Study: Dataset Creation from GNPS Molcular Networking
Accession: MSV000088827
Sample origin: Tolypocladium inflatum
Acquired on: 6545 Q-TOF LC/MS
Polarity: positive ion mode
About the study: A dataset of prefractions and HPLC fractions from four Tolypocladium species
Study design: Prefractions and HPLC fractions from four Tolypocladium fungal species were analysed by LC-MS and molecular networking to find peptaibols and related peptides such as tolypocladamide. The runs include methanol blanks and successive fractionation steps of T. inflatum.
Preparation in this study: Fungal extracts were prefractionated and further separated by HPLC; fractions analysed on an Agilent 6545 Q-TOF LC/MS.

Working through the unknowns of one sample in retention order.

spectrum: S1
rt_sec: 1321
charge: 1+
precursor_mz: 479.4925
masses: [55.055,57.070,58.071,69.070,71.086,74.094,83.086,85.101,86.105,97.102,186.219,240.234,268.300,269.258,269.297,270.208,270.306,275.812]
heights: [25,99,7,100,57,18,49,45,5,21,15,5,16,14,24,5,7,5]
assignment: ["C4H7+","C4H9+",null,"C5H9+","C5H11+",null,"C6H11+","C6H13+",null,null,null,null,"C18H38N+","C16H33N2O+",null,null,null,null]
Assignment: Likely formula C31H62N2O ([M+H]+, ion C31H63N2O+). Estimated probability 0.87.
Ranked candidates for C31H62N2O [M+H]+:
- CCCCCCCCC=CCCCCCCCCNC(=O)NCCCCCCCCCCCC (in silico): 21%
- other: 79%

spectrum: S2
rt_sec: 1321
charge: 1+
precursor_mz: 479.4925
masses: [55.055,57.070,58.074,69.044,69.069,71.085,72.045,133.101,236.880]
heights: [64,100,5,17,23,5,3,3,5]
assignment: ["C4H7+","C4H9+",null,"C3H5N2+","C5H9+","C5H11+",null,null,null]
Assignment: Ion formula probably C31H63N2O+. A better scan would help confirm this. Estimated probability 0.87.

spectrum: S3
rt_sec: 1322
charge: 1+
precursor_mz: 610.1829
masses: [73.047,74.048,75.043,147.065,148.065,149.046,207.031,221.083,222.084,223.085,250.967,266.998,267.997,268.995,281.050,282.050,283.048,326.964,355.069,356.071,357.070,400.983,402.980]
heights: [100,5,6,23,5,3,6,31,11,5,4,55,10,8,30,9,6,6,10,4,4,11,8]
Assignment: Reads as siloxane background ion. Estimated probability 0.95.

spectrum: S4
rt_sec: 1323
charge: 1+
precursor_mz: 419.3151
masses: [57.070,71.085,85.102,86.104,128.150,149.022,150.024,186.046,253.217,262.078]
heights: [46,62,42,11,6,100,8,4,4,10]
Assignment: By mass alone: 71.085 C5H11+, 57.070 C4H9+.

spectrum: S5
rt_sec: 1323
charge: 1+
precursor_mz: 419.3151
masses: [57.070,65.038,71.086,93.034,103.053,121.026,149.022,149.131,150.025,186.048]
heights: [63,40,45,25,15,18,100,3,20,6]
assignment: ["C4H9+","C5H5+","C5H11+","C6H5O+",null,null,null,null,null,null]
Assignment: Likely formula C26H42O4 ([M+H]+, ion C26H43O4+). Class: Benzene and substituted derivatives. A better scan would help confirm this. Estimated probability 0.84.
Ranked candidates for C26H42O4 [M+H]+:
- Diisononyl phthalate, CC(C)CCCCCCOC(=O)c1ccccc1C(=O)OCCCCCCC(C)C: 7%
- Octyl decyl phthalate, CCCCCCCCCCOC(=O)c1ccccc1C(=O)OCCCCCCCC: 4%
- CC(C)CCCCCCCCOC(=O)c1ccccc1C(=O)OCCCCC(C)C: 4%
- other: 85%

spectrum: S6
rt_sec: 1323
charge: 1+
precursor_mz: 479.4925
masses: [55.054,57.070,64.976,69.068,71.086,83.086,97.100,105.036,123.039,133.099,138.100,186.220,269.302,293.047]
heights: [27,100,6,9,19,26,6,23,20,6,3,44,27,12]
assignment: ["C4H7+","C4H9+",null,null,"C5H11+","C6H11+","C7H13+",null,null,null,null,null,null,null]
Assignment: Likely formula C31H62N2O ([M+H]+, ion C31H63N2O+). A better scan would help confirm this. Estimated probability 0.88.
Ranked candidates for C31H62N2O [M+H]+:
- CCCCCCCCC=CCCCCCCCCNC(=O)NCCCCCCCCCCCC (in silico): 15%
- other: 85%

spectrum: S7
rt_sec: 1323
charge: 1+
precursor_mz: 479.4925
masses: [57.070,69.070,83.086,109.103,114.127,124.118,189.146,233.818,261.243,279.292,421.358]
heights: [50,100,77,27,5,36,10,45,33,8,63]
assignment: ["C4H9+","C5H9+","C6H11+",null,"C7H16N+",null,null,null,null,null,null]
Assignment: Likely formula C31H62N2O ([M+H]+, ion C31H63N2O+). A better scan would help confirm this. Estimated probability 0.83.
Ranked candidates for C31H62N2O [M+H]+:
- CCCCCCCCC=CCCCCCCCCNC(=O)NCCCCCCCCCCCC (in silico): 17%
- other: 83%

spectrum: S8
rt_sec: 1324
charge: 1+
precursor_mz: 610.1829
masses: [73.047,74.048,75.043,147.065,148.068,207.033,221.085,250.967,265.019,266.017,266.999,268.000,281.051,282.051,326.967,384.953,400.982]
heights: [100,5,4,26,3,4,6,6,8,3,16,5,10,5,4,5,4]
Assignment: Reads as siloxane background ion. Estimated probability 0.95.
